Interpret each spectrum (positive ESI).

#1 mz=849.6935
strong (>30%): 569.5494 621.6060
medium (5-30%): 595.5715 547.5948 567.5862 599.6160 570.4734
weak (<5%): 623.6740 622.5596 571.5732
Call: Best ion formula, uncertain: C53H94NaO6+. Observed at 1606 s.
Peaks: 569.5494: C36H73O4+; 599.6160: C42H79O+; 623.6740: C42H87O2+

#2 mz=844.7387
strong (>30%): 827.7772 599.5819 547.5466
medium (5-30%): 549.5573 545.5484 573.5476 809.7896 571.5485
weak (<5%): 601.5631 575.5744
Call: Best ion formula, uncertain: C53H98NO6+. A better scan would help confirm this. Observed at 1610 s.

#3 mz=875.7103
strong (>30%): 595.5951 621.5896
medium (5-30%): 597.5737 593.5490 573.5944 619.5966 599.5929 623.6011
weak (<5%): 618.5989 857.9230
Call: The ion is C55H96NaO6+. A better scan would help confirm this. Observed at 1610 s.

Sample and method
Organism: Homo sapiens
Mass spectrometer: LTQ Velos ETD
Sample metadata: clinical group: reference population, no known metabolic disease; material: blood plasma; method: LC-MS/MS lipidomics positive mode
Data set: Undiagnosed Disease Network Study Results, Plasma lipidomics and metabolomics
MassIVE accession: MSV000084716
